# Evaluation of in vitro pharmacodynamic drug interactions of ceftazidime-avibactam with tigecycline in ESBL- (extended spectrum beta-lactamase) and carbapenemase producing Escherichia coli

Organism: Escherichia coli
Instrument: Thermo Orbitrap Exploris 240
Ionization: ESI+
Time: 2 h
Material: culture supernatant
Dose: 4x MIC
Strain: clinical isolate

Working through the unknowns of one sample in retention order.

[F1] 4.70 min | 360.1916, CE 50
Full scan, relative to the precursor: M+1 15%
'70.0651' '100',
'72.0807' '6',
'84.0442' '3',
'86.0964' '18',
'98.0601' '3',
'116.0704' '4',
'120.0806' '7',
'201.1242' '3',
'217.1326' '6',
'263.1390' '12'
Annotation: [M+H]+ of C19H25N3O4; probably Pro-Pro-Phe, O=C(O)C(Cc1ccccc1)NC(=O)C1CCCN1C(=O)C1CCCN1 or a near isomer. Likely class: Polypeptides. Estimated probability 0.73.
Fragment ions: 70.0651 C4H8N+; 72.0807 C4H10N+; 86.0964 C5H12N+; 120.0806 C8H10N+; 217.1326 C13H17N2O+ (C6H9NO3 lost); 263.1390 C14H19N2O3+ (C5H7NO lost)
Possible structures for C19H25N3O4 [M+H]+ (probability): Pro-Pro-Phe, O=C(O)C(Cc1ccccc1)NC(=O)C1CCCN1C(=O)C1CCCN1, p=73%; not listed, p=27%

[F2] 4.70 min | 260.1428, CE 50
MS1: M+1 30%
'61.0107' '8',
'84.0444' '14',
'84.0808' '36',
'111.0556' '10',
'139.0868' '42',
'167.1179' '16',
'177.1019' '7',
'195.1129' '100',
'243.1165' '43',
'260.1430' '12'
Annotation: Ion C11H22N3O2S+, likely [M+H]+ of C11H21N3O2S; structure open. Estimated probability 0.87.
Fragment ions: 61.0107 C2H5S+ (C9H17N3O2 lost); 84.0444 C4H6NO+ (C7H16N2OS lost); 84.0808 C5H10N+ (C6H12N2O2S lost); 111.0556 C5H7N2O+ (C6H15NOS lost); 139.0868 C7H11N2O+ (C4H11NOS lost); 167.1179 C9H15N2O+ (C2H7NOS lost); 177.1019 C10H13N2O+ (CH9NOS lost); 195.1129 C10H15N2O2+ (CH7NS lost); 243.1165 C11H19N2O2S+ (NH3 lost); 260.1430 precursor

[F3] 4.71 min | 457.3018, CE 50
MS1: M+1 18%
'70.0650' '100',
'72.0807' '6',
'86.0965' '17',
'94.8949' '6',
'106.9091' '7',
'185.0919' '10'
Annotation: Ion formula probably C22H41N4O6+. Estimated probability 0.54.
Fragment ions: 70.0650 C4H8N+; 72.0807 C4H10N+; 86.0965 C5H12N+; 185.0919 C8H13N2O3+

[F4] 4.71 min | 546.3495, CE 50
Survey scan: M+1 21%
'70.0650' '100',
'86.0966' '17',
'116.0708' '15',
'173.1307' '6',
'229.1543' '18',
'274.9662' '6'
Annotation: Fragments with one fitting formula: 116.0708 C5H10NO2+, 86.0966 C5H12N+, 70.0650 C4H8N+.

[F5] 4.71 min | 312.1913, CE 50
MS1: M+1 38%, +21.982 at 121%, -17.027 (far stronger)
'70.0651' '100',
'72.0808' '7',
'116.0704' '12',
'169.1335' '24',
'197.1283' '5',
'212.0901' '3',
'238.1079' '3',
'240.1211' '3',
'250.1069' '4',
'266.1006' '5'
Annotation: [M+H]+ of C15H25N3O4; a weak lead is Pro-Val-Pro, CC(C)C(NC(=O)C1CCCN1)C(=O)N1CCCC1C(=O)O or something close to it. Likely class: Carboxylic acids and derivatives. Estimated probability 0.64.
Fragment ions: 70.0651 C4H8N+; 72.0808 C4H10N+; 116.0704 C5H10NO2+ (C10H16N2O2 lost); 169.1335 C9H17N2O+ (C6H9NO3 lost); 197.1283 C10H17N2O2+ (C5H9NO2 lost)
Possible structures for C15H25N3O4 [M+H]+ (probability): Pro-Val-Pro, CC(C)C(NC(=O)C1CCCN1)C(=O)N1CCCC1C(=O)O, p=64%; Val-pro-pro, CC(C)C(N)C(=O)N1CCCC1C(=O)N1CCCC1C(=O)O, p=6%; not listed, p=30%

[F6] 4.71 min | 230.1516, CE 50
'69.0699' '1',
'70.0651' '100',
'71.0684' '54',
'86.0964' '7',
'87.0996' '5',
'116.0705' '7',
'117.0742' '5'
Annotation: Fragments with one fitting formula: 116.0705 C5H10NO2+, 86.0964 C5H12N+, 70.0651 C4H8N+. The spectrum may be mixed.

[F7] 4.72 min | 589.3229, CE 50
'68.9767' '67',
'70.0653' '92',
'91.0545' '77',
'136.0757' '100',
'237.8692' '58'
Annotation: [2M+H]+ of C15H22N2O4; probably H-Tyr-Leu-OH, CC(C)CC(NC(=O)C(N)Cc1ccc(O)cc1)C(=O)O or a near isomer. Likely class: Carboxylic acids and derivatives. This ion alone may not settle the call. Estimated probability 0.84.
Fragment ions: 70.0653 C4H8N+; 91.0545 C7H7+; 136.0757 C8H10NO+

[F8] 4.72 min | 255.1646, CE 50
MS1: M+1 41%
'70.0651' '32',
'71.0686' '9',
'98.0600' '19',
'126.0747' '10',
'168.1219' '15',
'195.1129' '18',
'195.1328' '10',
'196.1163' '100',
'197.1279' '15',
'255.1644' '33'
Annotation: Ion formula probably C11H20N5O2+. The selected precursor is its M+1 isotope peak.

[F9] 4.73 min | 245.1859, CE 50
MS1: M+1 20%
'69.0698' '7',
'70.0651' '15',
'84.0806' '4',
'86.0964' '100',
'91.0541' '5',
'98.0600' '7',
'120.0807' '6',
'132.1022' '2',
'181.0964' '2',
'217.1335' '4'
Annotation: [M+H]+ of C12H24N2O3; a weak lead is H-Leu-Ile-OH, CCC(C)C(NC(=O)C(N)CC(C)C)C(=O)O or something close to it. Likely class: Carboxylic acids and derivatives. Estimated probability 0.56.
Fragment ions: 69.0698 C5H9+ (C7H16N2O3 lost); 70.0651 C4H8N+ (C8H17NO3 lost); 84.0806 C5H10N+ (C7H15NO3 lost); 86.0964 C5H12N+ (C7H13NO3 lost); 91.0541 C7H7+ (C5H18N2O3 lost); 98.0600 C5H8NO+ (C7H17NO2 lost); 120.0807 C8H10N+ (C4H15NO3 lost)

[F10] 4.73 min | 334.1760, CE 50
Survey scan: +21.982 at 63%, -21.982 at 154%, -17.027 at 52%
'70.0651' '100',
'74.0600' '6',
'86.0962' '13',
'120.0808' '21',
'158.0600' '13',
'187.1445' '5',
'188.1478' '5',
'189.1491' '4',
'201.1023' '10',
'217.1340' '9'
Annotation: [M+H]+ of C17H23N3O4; a weak lead is Pro-Phe-Ala, CC(NC(=O)C(Cc1ccccc1)NC(=O)C1CCCN1)C(=O)O or something close to it. Estimated probability 0.66.
Fragment ions: 70.0651 C4H8N+; 74.0600 C3H8NO+; 86.0962 C5H12N+; 120.0808 C8H10N+; 158.0600 C10H8NO+ (C7H16N2O3 lost); 187.1445 C9H19N2O2+ (C8H5NO2 lost); 201.1023 C12H13N2O+ (C5H11NO3 lost); 217.1340 C13H17N2O+ (C4H7NO3 lost)
Possible structures for C17H23N3O4 [M+H]+ (probability): Pro-Phe-Ala, CC(NC(=O)C(Cc1ccccc1)NC(=O)C1CCCN1)C(=O)O, p=66%; not listed, p=34%

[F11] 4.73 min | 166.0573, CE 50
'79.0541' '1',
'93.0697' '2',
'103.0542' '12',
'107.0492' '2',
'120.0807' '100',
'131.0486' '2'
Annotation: Fragments with one fitting formula: 120.0807 C8H10N+, 103.0542 C8H7+. The spectrum may be mixed.

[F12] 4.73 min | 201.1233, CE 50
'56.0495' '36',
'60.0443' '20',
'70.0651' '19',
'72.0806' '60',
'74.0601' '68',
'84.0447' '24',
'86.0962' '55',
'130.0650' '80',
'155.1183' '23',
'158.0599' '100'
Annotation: Ion formula C9H17N2O3+; adduct and structure open. Estimated probability 1.00.
Fragment ions: 56.0495 C3H6N+ (C6H11NO3 lost); 60.0443 C2H6NO+ (C7H11NO2 lost); 70.0651 C4H8N+ (C5H9NO3 lost); 72.0806 C4H10N+ (C5H7NO3 lost); 74.0601 C3H8NO+ (C6H9NO2 lost); 84.0447 C4H6NO+ (C5H11NO2 lost); 86.0962 C5H12N+ (C4H5NO3 lost); 130.0650 C9H8N+ (H9NO3 lost); 155.1183 C8H15N2O+ (CH2O2 lost)

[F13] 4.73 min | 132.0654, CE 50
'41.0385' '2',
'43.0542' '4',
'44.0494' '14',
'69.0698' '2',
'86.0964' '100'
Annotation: Ion C5H10NO3+, likely [M+H]+ of C5H9NO3; structure open. Some main peaks are unassigned, so the spectrum may be mixed. The spectrum may be mixed.

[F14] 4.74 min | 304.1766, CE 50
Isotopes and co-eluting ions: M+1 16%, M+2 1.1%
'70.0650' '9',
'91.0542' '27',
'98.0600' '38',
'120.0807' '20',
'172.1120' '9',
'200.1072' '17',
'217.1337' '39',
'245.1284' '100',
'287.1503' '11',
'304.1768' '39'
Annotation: [M+H]+ of C15H21N5O2; probably N=C(N)NCCCC1NC(=O)C(Cc2ccccc2)NC1=O or a near isomer. Likely class: Carboxylic acids and derivatives. Estimated probability 0.77.
Fragment ions: 70.0650 C4H8N+; 91.0542 C7H7+; 98.0600 C5H8NO+; 120.0807 C8H10N+ (C7H12N4O2 lost); 172.1120 C12H14N+ (C3H8N4O2 lost); 200.1072 C13H14NO+ (C2H8N4O lost); 217.1337 C13H17N2O+ (C2H5N3O lost); 245.1284 C14H17N2O2+ (CH5N3 lost); 287.1503 C15H19N4O2+ (NH3 lost); 304.1768 precursor
Possible structures for C15H21N5O2 [M+H]+ (probability): N=C(N)NCCCC1NC(=O)C(Cc2ccccc2)NC1=O, p=77%; not listed, p=23%

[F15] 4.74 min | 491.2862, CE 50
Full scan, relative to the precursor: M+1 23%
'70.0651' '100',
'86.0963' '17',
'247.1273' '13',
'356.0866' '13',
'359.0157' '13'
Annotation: Ion C25H39N4O6+, likely [M+H]+ of C25H38N4O6; structure open. This scan alone may not settle the call. Estimated probability 0.93.
Fragment ions: 70.0651 C4H8N+; 86.0963 C5H12N+
Possible structures for C25H38N4O6 [M+H]+ (probability): CC(C)CC(NC(=O)C(N)C(C)C)C(=O)N1CCCC1C(=O)NC(Cc1ccc(O)cc1)C(=O)O (in silico), p=7%; CCC(C)C(NC(=O)C(N)C(C)C)C(=O)N1CCCC1C(=O)NC(Cc1ccc(O)cc1)C(=O)O (in silico), p=4%; not listed, p=89%

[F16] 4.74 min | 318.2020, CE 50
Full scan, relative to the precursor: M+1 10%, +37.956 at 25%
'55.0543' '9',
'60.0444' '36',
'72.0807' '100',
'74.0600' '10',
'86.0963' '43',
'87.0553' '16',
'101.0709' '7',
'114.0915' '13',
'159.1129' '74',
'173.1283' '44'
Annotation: [M+H]+ of C14H27N3O5; a weak lead is Ser-Val-Leu, CC(C)CC(NC(=O)C(NC(=O)C(N)CO)C(C)C)C(=O)O or something close to it. Likely class: Carboxylic acids and derivatives. Estimated probability 0.51.
Fragment ions: 55.0543 C4H7+; 60.0444 C2H6NO+; 72.0807 C4H10N+; 74.0600 C3H8NO+; 86.0963 C5H12N+; 87.0553 C3H7N2O+; 101.0709 C4H9N2O+; 114.0915 C6H12NO+; 159.1129 C7H15N2O2+ (C7H13NO3 lost); 173.1283 C8H17N2O2+ (C6H11NO3 lost)
Possible structures for C14H27N3O5 [M+H]+ (probability): Ser-Val-Ile, CCC(C)C(NC(=O)C(NC(=O)C(N)CO)C(C)C)C(=O)O, p=20%; Ser-Val-Leu, CC(C)CC(NC(=O)C(NC(=O)C(N)CO)C(C)C)C(=O)O, p=15%; Ser-Leu-Val, CC(C)CC(NC(=O)C(N)CO)C(=O)NC(C(=O)O)C(C)C, p=7%; not listed, p=58%

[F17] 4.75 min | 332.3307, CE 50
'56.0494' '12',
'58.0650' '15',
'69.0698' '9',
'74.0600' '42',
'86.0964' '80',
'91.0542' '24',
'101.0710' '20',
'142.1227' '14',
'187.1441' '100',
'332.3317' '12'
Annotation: Ion formula probably C23H42N+. Some main peaks are unassigned, so the spectrum may be mixed. The spectrum may be mixed.

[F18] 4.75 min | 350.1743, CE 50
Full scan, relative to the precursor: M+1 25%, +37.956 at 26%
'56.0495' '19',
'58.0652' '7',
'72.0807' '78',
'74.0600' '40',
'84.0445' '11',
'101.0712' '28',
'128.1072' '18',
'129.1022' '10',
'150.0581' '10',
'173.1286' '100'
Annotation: [M+H]+ of C14H27N3O5S; a weak lead is Thr-Val-Met, CSCCC(NC(=O)C(NC(=O)C(N)C(C)O)C(C)C)C(=O)O or something close to it. Likely class: Carboxylic acids and derivatives. Estimated probability 0.68.
Fragment ions: 56.0495 C3H6N+; 58.0652 C3H8N+; 72.0807 C4H10N+; 74.0600 C3H8NO+; 84.0445 C4H6NO+; 101.0712 C4H9N2O+; 128.1072 C7H14NO+; 129.1022 C6H13N2O+; 150.0581 C5H12NO2S+; 173.1286 C8H17N2O2+ (C6H11NO3S lost)
Possible structures for C14H27N3O5S [M+H]+ (probability): Thr-Val-Met, CSCCC(NC(=O)C(NC(=O)C(N)C(C)O)C(C)C)C(=O)O, p=68%; Val-Thr-Met, CSCCC(NC(=O)C(NC(=O)C(N)C(C)C)C(C)O)C(=O)O, p=5%; not listed, p=27%

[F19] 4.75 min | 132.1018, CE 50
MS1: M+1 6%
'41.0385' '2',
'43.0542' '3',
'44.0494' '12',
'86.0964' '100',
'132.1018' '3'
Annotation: [M+H]+ of C6H13NO2; probably Leucine, CC(C)CC(N)C(=O)O or a near isomer. Likely class: Carboxylic acids and derivatives. Estimated probability 0.82.
Fragment ions: 44.0494 C2H6N+ (C4H8O2 lost); 86.0964 C5H12N+ (CH2O2 lost); 132.1018 precursor
Possible structures for C6H13NO2 [M+H]+ (probability): Leucine, CC(C)CC(N)C(=O)O, p=82%; not listed, p=18%

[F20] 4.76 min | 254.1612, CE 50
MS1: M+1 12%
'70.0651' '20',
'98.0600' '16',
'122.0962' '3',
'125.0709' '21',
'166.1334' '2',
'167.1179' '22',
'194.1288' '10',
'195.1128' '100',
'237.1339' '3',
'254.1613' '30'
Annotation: [M+H]+ of C11H19N5O2; a weak lead is Verpacamide A, NC(N)=NCCCC1NC(=O)C2CCCN2C1=O or something close to it. Likely class: Carboxylic acids and derivatives. Estimated probability 0.59.
Fragment ions: 70.0651 C4H8N+ (C7H12N4O2 lost); 98.0600 C5H8NO+ (C6H12N4O lost); 125.0709 C6H9N2O+ (C5H11N3O lost); 167.1179 C9H15N2O+ (C2H5N3O lost); 194.1288 C10H16N3O+ (CH4N2O lost); 195.1128 C10H15N2O2+ (CH5N3 lost); 254.1613 precursor
Possible structures for C11H19N5O2 [M+H]+ (probability): Verpacamide A, NC(N)=NCCCC1NC(=O)C2CCCN2C1=O, p=59%; not listed, p=41%

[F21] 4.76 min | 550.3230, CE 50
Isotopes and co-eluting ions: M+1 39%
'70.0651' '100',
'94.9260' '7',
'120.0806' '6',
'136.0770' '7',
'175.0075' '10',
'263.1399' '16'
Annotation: Fragments with one fitting formula: 120.0806 C8H10N+, 70.0651 C4H8N+.

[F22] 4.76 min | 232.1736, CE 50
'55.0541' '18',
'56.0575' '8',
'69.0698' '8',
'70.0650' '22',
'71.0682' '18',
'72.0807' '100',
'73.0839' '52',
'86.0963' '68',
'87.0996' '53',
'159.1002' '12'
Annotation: [M+H]+ of C11H22N2O3; a weak lead is ValylIsoleucine, CCC(C)C(NC(=O)C(N)C(C)C)C(=O)O or something close to it. Likely class: Carboxylic acids and derivatives. The selected precursor is its M+1 isotope peak. Estimated probability 0.51.

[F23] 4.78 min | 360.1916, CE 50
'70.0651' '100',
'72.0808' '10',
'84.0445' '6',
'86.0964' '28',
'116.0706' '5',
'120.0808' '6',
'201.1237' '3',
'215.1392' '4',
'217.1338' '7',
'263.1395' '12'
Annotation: [M+H]+ of C19H25N3O4; probably Pro-Pro-Phe, O=C(O)C(Cc1ccccc1)NC(=O)C1CCCN1C(=O)C1CCCN1 or a near isomer. Likely class: Polypeptides. Estimated probability 0.72.
Fragment ions: 70.0651 C4H8N+; 72.0808 C4H10N+; 84.0445 C4H6NO+; 86.0964 C5H12N+; 116.0706 C5H10NO2+; 120.0808 C8H10N+; 217.1338 C13H17N2O+ (C6H9NO3 lost); 263.1395 C14H19N2O3+ (C5H7NO lost)
Possible structures for C19H25N3O4 [M+H]+ (probability): Pro-Pro-Phe, O=C(O)C(Cc1ccccc1)NC(=O)C1CCCN1C(=O)C1CCCN1, p=72%; not listed, p=28%

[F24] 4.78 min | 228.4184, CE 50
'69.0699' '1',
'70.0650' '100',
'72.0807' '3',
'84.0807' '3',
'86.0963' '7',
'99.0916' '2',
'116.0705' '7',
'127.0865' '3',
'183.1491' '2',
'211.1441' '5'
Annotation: Unassigned. The spectrum may be mixed.

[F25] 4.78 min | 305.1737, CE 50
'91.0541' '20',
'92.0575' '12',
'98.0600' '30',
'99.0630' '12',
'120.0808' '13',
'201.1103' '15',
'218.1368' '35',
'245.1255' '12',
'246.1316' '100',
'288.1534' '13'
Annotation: Fragments with one fitting formula: 120.0808 C8H10N+, 98.0600 C5H8NO+, 91.0541 C7H7+. The spectrum may be mixed.

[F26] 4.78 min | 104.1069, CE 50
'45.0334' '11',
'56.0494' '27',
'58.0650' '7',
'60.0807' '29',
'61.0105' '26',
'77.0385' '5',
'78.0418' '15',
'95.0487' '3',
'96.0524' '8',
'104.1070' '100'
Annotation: [M]+ of C5H14NO, probably Choline, C[N+](C)(C)CCO. Likely class: Organonitrogen compounds. Estimated probability 0.80. The spectrum may be mixed.
Fragment ions: 45.0334 C2H5O+ (C3H9N lost); 56.0494 C3H6N+ (C2H8O lost); 58.0650 C3H8N+ dimethyliminium; 60.0807 C3H10N+ protonated trimethylamine; 104.1070 precursor
Possible structures (probability): Choline, C[N+](C)(C)CCO as [M]+, p=80%; 1-(trimethylazaniumyl)ethanolate, CC([O-])[N+](C)(C)C as [M+H]+, p=4%; not listed, p=16%

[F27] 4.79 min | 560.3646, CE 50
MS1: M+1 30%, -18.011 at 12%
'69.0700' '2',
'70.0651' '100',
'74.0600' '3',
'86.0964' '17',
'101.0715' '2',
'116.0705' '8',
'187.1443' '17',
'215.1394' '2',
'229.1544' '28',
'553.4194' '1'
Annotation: Fragments with one fitting formula: 116.0705 C5H10NO2+, 86.0964 C5H12N+, 70.0651 C4H8N+.

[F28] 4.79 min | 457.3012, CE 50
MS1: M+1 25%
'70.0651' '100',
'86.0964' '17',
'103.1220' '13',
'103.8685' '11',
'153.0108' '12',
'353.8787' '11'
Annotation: Ion formula probably C22H41N4O6+. This scan alone may not settle the call. Estimated probability 0.70.
Fragment ions: 70.0651 C4H8N+; 86.0964 C5H12N+; 103.1220 C5H15N2+

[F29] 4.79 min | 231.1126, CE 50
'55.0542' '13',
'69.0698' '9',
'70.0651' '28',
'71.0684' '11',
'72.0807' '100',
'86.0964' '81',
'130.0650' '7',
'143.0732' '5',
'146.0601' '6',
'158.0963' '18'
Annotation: [M+H]+ of C13H14N2O2, probably Tetrahydroharman-3-carboxylic acid, CC1NC(C(=O)O)Cc2c1[nH]c1ccccc21. Estimated probability 0.75. The spectrum may be mixed.
Fragment ions: 55.0542 C4H7+ (C9H8N2O2 lost); 69.0698 C5H9+ (C8H6N2O2 lost); 70.0651 C4H8N+ (C9H7NO2 lost); 72.0807 C4H10N+ (C9H5NO2 lost); 130.0650 C9H8N+ indolylmethyl (quinolinium); 146.0601 C9H8NO+ (C4H7NO lost); 158.0963 C11H12N+ (C2H3NO2 lost)
Possible structures for C13H14N2O2 [M+H]+ (probability): Tetrahydroharman-3-carboxylic acid, CC1NC(C(=O)O)Cc2c1[nH]c1ccccc21, p=75%; CC1c2c([nH]c3ccccc23)CNC1C(=O)O, p=4%; not listed, p=21%

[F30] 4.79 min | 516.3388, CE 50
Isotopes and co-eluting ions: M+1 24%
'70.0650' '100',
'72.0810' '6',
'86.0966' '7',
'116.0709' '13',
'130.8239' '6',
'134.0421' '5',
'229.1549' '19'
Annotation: Fragments with one fitting formula: 116.0709 C5H10NO2+, 86.0966 C5H12N+, 72.0810 C4H10N+, 70.0650 C4H8N+.

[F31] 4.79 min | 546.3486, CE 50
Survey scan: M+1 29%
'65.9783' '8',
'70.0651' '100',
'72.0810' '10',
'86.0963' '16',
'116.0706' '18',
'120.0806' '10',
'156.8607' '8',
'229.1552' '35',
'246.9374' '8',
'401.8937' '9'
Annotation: Fragments with one fitting formula: 120.0806 C8H10N+, 116.0706 C5H10NO2+, 86.0963 C5H12N+, 72.0810 C4H10N+, 70.0651 C4H8N+.

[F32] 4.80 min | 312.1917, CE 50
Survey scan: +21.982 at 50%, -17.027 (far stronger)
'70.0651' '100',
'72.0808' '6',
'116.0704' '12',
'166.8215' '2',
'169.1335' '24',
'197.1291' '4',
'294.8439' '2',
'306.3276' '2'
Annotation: [M+H]+ of C15H25N3O4; a weak lead is Pro-Val-Pro, CC(C)C(NC(=O)C1CCCN1)C(=O)N1CCCC1C(=O)O or something close to it. Likely class: Carboxylic acids and derivatives. Estimated probability 0.64.
Fragment ions: 70.0651 C4H8N+; 72.0808 C4H10N+; 116.0704 C5H10NO2+ (C10H16N2O2 lost); 169.1335 C9H17N2O+ (C6H9NO3 lost)
Possible structures for C15H25N3O4 [M+H]+ (probability): Pro-Val-Pro, CC(C)C(NC(=O)C1CCCN1)C(=O)N1CCCC1C(=O)O, p=64%; Val-pro-pro, CC(C)C(N)C(=O)N1CCCC1C(=O)N1CCCC1C(=O)O, p=6%; not listed, p=30%

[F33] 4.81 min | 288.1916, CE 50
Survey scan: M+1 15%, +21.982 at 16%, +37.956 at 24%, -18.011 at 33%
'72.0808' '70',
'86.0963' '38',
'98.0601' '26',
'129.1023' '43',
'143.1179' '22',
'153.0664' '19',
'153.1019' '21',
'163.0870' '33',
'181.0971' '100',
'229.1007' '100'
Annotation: Ion C13H26N3O4+, likely [M+H]+ of C13H25N3O4; structure open. This scan alone may not settle the call. Estimated probability 0.92.
Fragment ions: 72.0808 C4H10N+; 86.0963 C5H12N+; 98.0601 C5H8NO+ (C8H18N2O3 lost); 129.1023 C6H13N2O+ (C7H13NO3 lost); 143.1179 C7H15N2O+ (C6H11NO3 lost); 153.0664 C7H9N2O2+ (C6H17NO2 lost); 153.1019 C8H13N2O+ (C5H13NO3 lost)
Possible structures for C13H25N3O4 [M+H]+ (probability): Gly-Val-Ile, CCC(C)C(NC(=O)C(NC(=O)CN)C(C)C)C(=O)O, p=7%; Gly-Ile-Val, CCC(C)C(NC(=O)CN)C(=O)NC(C(=O)O)C(C)C, p=4%; not listed, p=89%

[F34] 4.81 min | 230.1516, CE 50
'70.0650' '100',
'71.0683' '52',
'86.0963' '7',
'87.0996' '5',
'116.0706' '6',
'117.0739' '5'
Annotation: Fragments with one fitting formula: 116.0706 C5H10NO2+, 86.0963 C5H12N+, 70.0650 C4H8N+. The spectrum may be mixed.
